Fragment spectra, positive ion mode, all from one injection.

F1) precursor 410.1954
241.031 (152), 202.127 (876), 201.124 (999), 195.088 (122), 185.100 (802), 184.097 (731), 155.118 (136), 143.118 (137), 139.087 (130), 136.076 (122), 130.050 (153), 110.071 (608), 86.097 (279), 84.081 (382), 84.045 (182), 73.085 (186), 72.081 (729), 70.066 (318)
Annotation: Fragments with one fitting formula: 155.118 C8H15N2O+, 143.118 C7H15N2O+, 139.087 C7H11N2O+, 136.076 C8H10NO+, 130.050 C5H8NO3+, 110.071 C5H8N3+, 86.097 C5H12N+, 84.081 C5H10N+, 84.045 C4H6NO+. Possible markers: 110.071 (histidine immonium), 86.097 (leucine or isoleucine immonium), 84.081 (lysine or pipecolate immonium). Eluted at 2.6 min.

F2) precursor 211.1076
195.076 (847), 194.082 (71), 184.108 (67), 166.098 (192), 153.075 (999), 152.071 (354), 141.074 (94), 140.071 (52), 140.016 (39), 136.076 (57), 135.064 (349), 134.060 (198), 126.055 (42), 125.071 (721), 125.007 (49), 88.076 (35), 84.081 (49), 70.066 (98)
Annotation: Ion formula C10H15N2O3+; adduct and structure open. Confidence 0.95. Eluted at 2.6 min.
Assigned peaks: 70.066 C4H8N+; 84.081 C5H10N+; 125.071 C6H9N2O+ (C4H6O2 lost); 126.055 C6H8NO2+ (C4H7NO lost); 134.060 C8H8NO+ (C2H7NO2 lost); 136.076 C8H10NO+ (C2H5NO2 lost); 140.071 C7H10NO2+ (C3H5NO lost); 152.071 C8H10NO2+ (C2H5NO lost); 194.082 C10H12NO3+ (NH3 lost); 195.076 C9H11N2O3+ (CH4 lost)

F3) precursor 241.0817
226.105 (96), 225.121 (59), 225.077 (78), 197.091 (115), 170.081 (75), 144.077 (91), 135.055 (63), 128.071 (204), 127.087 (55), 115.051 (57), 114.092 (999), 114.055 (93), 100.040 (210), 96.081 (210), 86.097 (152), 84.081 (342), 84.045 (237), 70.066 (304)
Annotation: Ion formula probably C10H13N2O5+. Confidence 0.56. Eluted at 2.6 min.
Assigned peaks: 70.066 C4H8N+; 84.045 C4H6NO+; 84.081 C5H10N+; 96.081 C6H10N+; 100.040 C4H6NO2+; 114.055 C5H8NO2+; 115.051 C4H7N2O2+; 127.087 C6H11N2O+; 128.071 C6H10NO2+; 135.055 C7H7N2O+; 170.081 C8H12NO3+ (C2HNO2 lost); 197.091 C9H13N2O3+ (CO2 lost)

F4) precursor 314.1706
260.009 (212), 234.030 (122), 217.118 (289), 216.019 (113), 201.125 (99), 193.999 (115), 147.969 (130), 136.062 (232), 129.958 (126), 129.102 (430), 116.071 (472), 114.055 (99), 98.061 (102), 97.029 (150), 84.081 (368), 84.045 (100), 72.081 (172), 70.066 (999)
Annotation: Fragments with one fitting formula: 136.062 C5H6N5+, 129.102 C6H13N2O+, 116.071 C5H10NO2+, 114.055 C5H8NO2+, 98.061 C5H8NO+, 97.029 C5H5O2+, 84.081 C5H10N+. Possible markers: 136.062 (protonated adenine), 84.081 (lysine or pipecolate immonium). Eluted at 2.6 min.

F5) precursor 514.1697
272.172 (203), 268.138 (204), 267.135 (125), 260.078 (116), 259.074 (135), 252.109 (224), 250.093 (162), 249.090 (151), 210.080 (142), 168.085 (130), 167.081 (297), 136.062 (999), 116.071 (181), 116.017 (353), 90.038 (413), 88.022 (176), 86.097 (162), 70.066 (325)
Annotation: Fragments with one fitting formula: 167.081 C8H11N2O2+, 136.062 C5H6N5+, 116.071 C5H10NO2+, 86.097 C5H12N+. Possible markers: 136.062 (protonated adenine), 86.097 (leucine or isoleucine immonium). Eluted at 2.6 min.

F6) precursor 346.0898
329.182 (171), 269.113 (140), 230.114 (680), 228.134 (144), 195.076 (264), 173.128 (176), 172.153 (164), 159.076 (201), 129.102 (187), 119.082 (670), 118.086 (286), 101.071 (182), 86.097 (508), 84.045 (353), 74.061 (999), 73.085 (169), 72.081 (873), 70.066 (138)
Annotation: Ion formula C12H21KNO8+; adduct and structure open. This ion alone may not settle the call. Eluted at 2.6 min.

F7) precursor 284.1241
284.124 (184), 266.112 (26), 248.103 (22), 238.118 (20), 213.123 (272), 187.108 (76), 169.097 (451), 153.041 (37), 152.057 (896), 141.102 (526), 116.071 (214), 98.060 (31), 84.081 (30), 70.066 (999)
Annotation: Ion formula probably C12H18N3O5+. This spectrum alone may not be enough to confirm it. Confidence 0.81. Eluted at 2.6 min.
Assigned peaks: 70.066 C4H8N+; 116.071 C5H10NO2+; 141.102 C7H13N2O+; 169.097 C8H13N2O2+; 187.108 C8H15N2O3+ (C4H3NO2 lost); 213.123 C10H17N2O3+ (C2HNO2 lost); 284.124 C12H18N3O5+ (precursor)
Candidates for C12H17N3O5 [M+H]+, with the chance of each: O=C(O)CNC(=O)C1CCCN1C(=O)C1CCC(=O)N1 (in silico): 0.11; O=C1CCC(C(=O)NCC(=O)N2CCCC2C(=O)O)N1: 0.04; not listed: 0.85

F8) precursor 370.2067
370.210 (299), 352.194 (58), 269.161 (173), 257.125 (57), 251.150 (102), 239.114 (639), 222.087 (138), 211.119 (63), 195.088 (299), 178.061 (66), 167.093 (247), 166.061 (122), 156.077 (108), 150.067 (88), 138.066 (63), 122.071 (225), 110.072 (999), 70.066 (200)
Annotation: [M+H]+ of C16H27N5O5; a weak lead is CCC(C)C(NC(=O)C(Cc1cnc[nH]1)NC(=O)C(N)C(C)O)C(=O)O or something close to it. Class: Polypeptides. Confidence 0.51. Eluted at 2.7 min.
Assigned peaks: 70.066 C4H8N+; 110.072 C5H8N3+; 122.071 C6H8N3+; 138.066 C6H8N3O+; 150.067 C7H8N3O+; 156.077 C6H10N3O2+; 166.061 C7H8N3O2+; 167.093 C7H11N4O+; 178.061 C8H8N3O2+; 195.088 C8H11N4O2+; 211.119 C9H15N4O2+; 222.087 C10H12N3O3+; 239.114 C10H15N4O3+; 251.150 C12H19N4O2+; 257.125 C10H17N4O4+; 269.161 C12H21N4O3+; 370.210 C16H28N5O5+ (precursor)

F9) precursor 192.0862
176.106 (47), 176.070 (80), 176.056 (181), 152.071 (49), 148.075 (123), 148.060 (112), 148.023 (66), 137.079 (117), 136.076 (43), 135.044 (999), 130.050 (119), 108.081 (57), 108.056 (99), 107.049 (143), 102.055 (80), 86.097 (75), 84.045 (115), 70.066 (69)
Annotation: Fragments with one fitting formula: 148.060 C5H10NO4+, 130.050 C5H8NO3+, 108.081 C7H10N+, 108.056 C5H6N3+, 102.055 C4H8NO2+, 86.097 C5H12N+. Eluted at 2.7 min.

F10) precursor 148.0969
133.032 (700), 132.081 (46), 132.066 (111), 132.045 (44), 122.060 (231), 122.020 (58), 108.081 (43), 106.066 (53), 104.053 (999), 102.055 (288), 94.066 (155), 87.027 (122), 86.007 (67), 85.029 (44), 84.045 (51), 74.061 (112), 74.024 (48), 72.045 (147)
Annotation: Ion formula C6H14NO3+; adduct and structure open. Much of the strong signal is not assigned to this ion. Eluted at 2.7 min.

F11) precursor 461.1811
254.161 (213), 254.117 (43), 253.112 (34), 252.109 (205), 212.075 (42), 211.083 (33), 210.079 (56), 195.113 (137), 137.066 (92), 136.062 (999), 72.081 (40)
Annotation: Fragments with one fitting formula: 136.062 C5H6N5+. Possible markers: 136.062 (protonated adenine). Formula candidates: C17H29N6O7S+ 0.20. Eluted at 2.7 min.

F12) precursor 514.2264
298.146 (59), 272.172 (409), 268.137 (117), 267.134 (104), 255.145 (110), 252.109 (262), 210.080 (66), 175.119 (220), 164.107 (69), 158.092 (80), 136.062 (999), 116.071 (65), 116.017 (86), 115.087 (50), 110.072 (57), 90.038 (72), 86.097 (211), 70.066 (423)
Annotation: Fragments with one fitting formula: 164.107 C10H14NO+, 158.092 C6H12N3O2+, 136.062 C5H6N5+, 116.071 C5H10NO2+, 110.072 C5H8N3+, 86.097 C5H12N+. Possible markers: 136.062 (protonated adenine), 86.097 (leucine or isoleucine immonium). Eluted at 2.7 min.

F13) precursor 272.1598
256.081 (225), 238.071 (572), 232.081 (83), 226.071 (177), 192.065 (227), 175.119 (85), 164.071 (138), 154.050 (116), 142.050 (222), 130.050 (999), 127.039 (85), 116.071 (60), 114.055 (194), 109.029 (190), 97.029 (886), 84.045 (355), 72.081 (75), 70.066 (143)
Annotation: Fragments with one fitting formula: 154.050 C7H8NO3+, 142.050 C6H8NO3+, 130.050 C5H8NO3+, 127.039 C6H7O3+, 116.071 C5H10NO2+, 114.055 C5H8NO2+, 109.029 C6H5O2+, 97.029 C5H5O2+, 84.045 C4H6NO+. Possible markers: 84.045 (glutamate or glutamine fragment). Eluted at 2.7 min.

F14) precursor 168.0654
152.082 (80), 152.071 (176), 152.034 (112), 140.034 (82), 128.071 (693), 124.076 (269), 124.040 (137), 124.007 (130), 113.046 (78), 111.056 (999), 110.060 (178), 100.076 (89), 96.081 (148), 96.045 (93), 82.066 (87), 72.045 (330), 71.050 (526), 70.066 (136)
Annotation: Ion formula C8H10NO3+; adduct and structure open. Confidence 0.98. Eluted at 2.8 min.
Assigned peaks: 70.066 C4H8N+ (C4H2O3 lost); 71.050 C4H7O+ (C4H3NO2 lost); 72.045 C3H6NO+ (C5H4O2 lost); 82.066 C5H8N+ (C3H2O3 lost); 96.045 C5H6NO+ (C3H4O2 lost); 96.081 C6H10N+ (C2O3 lost); 110.060 C6H8NO+ (C2H2O2 lost); 124.040 C6H6NO2+ (C2H4O lost); 124.076 C7H10NO+ (CO2 lost); 140.034 C6H6NO3+ (C2H4 lost); 152.034 C7H6NO3+ (CH4 lost)

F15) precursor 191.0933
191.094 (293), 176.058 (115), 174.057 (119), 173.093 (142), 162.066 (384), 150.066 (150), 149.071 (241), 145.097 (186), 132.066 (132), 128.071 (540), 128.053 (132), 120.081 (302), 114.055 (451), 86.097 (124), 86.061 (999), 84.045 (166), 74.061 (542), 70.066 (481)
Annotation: Fragments with one fitting formula: 128.071 C6H10NO2+, 120.081 C8H10N+, 114.055 C5H8NO2+, 86.097 C5H12N+. Possible markers: 120.081 (phenylalanine immonium). Eluted at 2.8 min.

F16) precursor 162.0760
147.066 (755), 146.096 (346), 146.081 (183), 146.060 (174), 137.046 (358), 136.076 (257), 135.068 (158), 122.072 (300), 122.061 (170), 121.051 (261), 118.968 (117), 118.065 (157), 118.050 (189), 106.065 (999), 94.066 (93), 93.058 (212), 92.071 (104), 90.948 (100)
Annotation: Ion formula C6H12NO4+; adduct and structure open. This ion alone may not settle the call. Much of the strong signal is not assigned to this ion. Eluted at 2.8 min.

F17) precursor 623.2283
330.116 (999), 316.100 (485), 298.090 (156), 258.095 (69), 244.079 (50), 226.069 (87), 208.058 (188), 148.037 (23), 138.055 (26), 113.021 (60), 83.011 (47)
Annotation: Ion formula probably C23H40N2NaO16+. Confidence 0.57. Eluted at 2.8 min.
Assigned peaks: 83.011 C2H4NaO2+; 113.021 C3H6NaO3+; 208.058 C8H11NNaO4+; 226.069 C8H13NNaO5+; 244.079 C8H15NNaO6+; 258.095 C9H17NNaO6+; 298.090 C11H17NNaO7+; 316.100 C11H19NNaO8+; 330.116 C12H21NNaO8+

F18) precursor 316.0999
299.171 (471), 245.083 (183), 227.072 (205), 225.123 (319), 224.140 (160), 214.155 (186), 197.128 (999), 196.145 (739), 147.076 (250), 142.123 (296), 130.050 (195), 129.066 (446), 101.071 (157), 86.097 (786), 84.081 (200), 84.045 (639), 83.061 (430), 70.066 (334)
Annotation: Ion formula C11H19NNaO8+; adduct and structure open. This ion alone may not settle the call. Much of the strong signal is not assigned to this ion. Eluted at 2.9 min.

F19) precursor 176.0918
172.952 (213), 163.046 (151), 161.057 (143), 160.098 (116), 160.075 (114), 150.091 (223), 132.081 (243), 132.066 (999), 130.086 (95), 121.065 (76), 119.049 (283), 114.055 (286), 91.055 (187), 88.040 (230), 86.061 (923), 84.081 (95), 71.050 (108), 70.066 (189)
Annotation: Likely formula C7H13NO4 ([M+H]+, ion C7H14NO4+). Confidence 0.87. Eluted at 2.9 min.
Assigned peaks: 70.066 C4H8N+; 71.050 C4H7O+; 84.081 C5H10N+ (C2H4O4 lost); 86.061 C4H8NO+ (C3H6O3 lost); 88.040 C3H6NO2+ (C4H8O2 lost); 114.055 C5H8NO2+ (C2H6O2 lost); 130.086 C6H12NO2+ (CH2O2 lost); 132.066 C5H10NO3+ (C2H4O lost)

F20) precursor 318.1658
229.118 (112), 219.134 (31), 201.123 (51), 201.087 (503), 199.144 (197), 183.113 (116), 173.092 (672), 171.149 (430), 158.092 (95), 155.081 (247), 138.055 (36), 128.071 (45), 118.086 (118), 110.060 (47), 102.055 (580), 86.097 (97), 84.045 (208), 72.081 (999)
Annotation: [M+H]+ of C13H23N3O6; a weak lead is Glu-Ala-Val, CC(NC(=O)C(N)CCC(=O)O)C(=O)NC(C(=O)O)C(C)C or something close to it. Confidence 0.50. Eluted at 2.9 min.
Assigned peaks: 72.081 C4H10N+; 84.045 C4H6NO+; 86.097 C5H12N+; 102.055 C4H8NO2+; 110.060 C6H8NO+; 118.086 C5H12NO2+; 128.071 C6H10NO2+; 155.081 C7H11N2O2+; 158.092 C6H12N3O2+; 171.149 C9H19N2O+; 173.092 C7H13N2O3+; 183.113 C9H15N2O2+; 199.144 C10H19N2O2+; 201.087 C8H13N2O4+; 201.123 C9H17N2O3+; 229.118 C10H17N2O4+ (C3H7NO2 lost)
Candidates for C13H23N3O6 [M+H]+, with the chance of each: Glu-Ala-Val, CC(NC(=O)C(N)CCC(=O)O)C(=O)NC(C(=O)O)C(C)C: 0.50; not listed: 0.50

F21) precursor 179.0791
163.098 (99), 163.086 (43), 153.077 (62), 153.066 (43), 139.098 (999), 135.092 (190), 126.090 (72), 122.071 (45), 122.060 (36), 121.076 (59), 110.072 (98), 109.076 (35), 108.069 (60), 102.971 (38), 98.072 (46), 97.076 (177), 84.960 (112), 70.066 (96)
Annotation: Fragments with one fitting formula: 110.072 C5H8N3+, 97.076 C5H9N2+. Eluted at 2.9 min.

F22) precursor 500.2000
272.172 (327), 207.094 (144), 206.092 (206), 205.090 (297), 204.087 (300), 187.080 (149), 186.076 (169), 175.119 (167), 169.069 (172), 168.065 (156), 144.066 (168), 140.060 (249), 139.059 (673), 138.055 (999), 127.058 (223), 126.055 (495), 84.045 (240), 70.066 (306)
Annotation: Fragments with one fitting formula: 168.065 C8H10NO3+, 144.066 C6H10NO3+, 138.055 C7H8NO2+, 126.055 C6H8NO2+. Eluted at 2.9 min.

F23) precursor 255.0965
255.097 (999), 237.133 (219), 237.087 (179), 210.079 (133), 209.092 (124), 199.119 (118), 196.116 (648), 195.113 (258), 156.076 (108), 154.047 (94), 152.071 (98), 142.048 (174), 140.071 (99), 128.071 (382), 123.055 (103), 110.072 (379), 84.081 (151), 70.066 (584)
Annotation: Neutral losses: H2O to 237.087, CH2O2 to 209.092, C5H8O4 to 123.055. Fragments with one fitting formula: 152.071 C8H10NO2+, 140.071 C7H10NO2+, 128.071 C6H10NO2+, 123.055 C6H7N2O+, 110.072 C5H8N3+, 84.081 C5H10N+. Possible markers: 110.072 (histidine immonium), 84.081 (lysine or pipecolate immonium). Eluted at 2.9 min.

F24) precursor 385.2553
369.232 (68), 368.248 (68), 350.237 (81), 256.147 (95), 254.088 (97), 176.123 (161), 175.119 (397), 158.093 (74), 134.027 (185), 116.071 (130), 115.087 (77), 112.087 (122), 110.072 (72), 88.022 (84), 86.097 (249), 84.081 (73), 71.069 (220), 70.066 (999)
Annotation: [M+H]+ of C17H32N6O4; probably Ile-Pro-Arg, CCC(C)C(N)C(=O)N1CCCC1C(=O)NC(CCCN=C(N)N)C(=O)O or a near isomer. Class: Polypeptides. Confidence 0.78. Eluted at 2.9 min.
Assigned peaks: 70.066 C4H8N+; 84.081 C5H10N+; 86.097 C5H12N+; 110.072 C5H8N3+; 112.087 C5H10N3+; 115.087 C5H11N2O+; 116.071 C5H10NO2+; 158.093 C6H12N3O2+; 175.119 C6H15N4O2+

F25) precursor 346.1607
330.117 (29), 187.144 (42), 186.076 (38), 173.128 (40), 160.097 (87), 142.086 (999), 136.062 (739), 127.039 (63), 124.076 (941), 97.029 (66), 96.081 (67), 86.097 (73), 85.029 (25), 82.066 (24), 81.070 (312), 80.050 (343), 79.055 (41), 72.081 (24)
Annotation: Likely formula C14H23N3O7 ([M+H]+, ion C14H24N3O7+). Class: Carboxylic acids and derivatives. A better scan would help confirm this. Confidence 0.88. Eluted at 3.0 min.
Assigned peaks: 79.055 C6H7+; 80.050 C5H6N+; 81.070 C6H9+; 86.097 C5H12N+; 96.081 C6H10N+; 97.029 C5H5O2+; 124.076 C7H10NO+; 127.039 C6H7O3+; 142.086 C7H12NO2+; 160.097 C7H14NO3+; 173.128 C8H17N2O2+; 187.144 C9H19N2O2+
Candidates for C14H23N3O7 [M+H]+, with the chance of each: C=C(C)C(NC(=O)C(CO)NC(=O)CCCC(N)C(=O)O)C(=O)O: 0.13; not listed: 0.87

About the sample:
Sample origin: Streptomyces clavuligerus
Study design: Streptomyces clavuligerus wild type and strains overexpressing frr, rpsL or rpsL variants (K88E, L90K, R94G) were grown on solid media and extracted with methanol or ethyl acetate. Untargeted LC-MS/MS and molecular networking were used to find specialized metabolites, including ones from silent gene clusters.
Strain: ATCC 27064
Genotype: wild type
Data set: Streptomyces clavuligerus Lab
